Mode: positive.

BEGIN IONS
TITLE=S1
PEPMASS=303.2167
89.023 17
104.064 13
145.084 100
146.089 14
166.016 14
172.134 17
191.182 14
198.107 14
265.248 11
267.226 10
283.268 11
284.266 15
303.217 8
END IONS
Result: Best ion formula, uncertain: C16H31O5+. This scan alone may not settle the call. Much of the strong signal is not assigned to this ion. It comes off at 405 s.

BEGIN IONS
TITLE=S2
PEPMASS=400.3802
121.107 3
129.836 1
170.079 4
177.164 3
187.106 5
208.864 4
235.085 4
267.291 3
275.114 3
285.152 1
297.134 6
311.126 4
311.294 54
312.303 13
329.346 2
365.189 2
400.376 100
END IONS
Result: Ion formula C24H50NO3+; adduct and structure open. This scan alone may not settle the call. It comes off at 431 s.
Peak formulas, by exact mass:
  177.164 C13H21+
  311.294 C20H39O2+ (C4H11NO lost)
  400.376 C24H50NO3+ precursor
Structure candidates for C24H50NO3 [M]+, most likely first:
  2-hydroxyethyl-dimethyl-(2-octadecanoyloxyethyl)azanium, CCCCCCCCCCCCCCCCCC(=O)OCC[N+](C)(C)CCO 0.42
  other 0.58

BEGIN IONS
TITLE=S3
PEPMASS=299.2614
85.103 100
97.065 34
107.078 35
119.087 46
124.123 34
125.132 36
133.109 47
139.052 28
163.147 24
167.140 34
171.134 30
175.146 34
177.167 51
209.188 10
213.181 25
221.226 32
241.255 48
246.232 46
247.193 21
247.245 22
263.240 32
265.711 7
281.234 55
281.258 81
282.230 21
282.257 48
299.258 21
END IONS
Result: Precursor loses 2 H2O to 263.240. Small ions: 85.103 C6H13+. Formula: undetermined. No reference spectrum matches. It comes off at 439 s.

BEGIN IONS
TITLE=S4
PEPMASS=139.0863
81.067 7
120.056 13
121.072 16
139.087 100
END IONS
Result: Best ion formula, uncertain: C7H11N2O+. It comes off at 454 s.

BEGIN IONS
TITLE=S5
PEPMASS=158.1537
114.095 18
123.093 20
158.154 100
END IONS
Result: Best ion formula, uncertain: C9H20NO+. This scan alone may not settle the call. It comes off at 580 s.

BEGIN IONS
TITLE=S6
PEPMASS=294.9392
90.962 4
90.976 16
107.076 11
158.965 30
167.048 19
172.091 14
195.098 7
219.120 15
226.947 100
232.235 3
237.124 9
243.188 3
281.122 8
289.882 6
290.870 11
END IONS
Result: Likely salt cluster ion: C4H4O8Na5+. This scan alone may not settle the call. It comes off at 596 s.

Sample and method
Organism or sample type: Staphylococcus hominis
Instrument: maXis
Sample: material: bacterial culture supernatant extract; setting: healthy human skin isolate; extract: methanol; medium: Tryptic Soy Broth
Data set: Staphylococcus healthy skin isolates
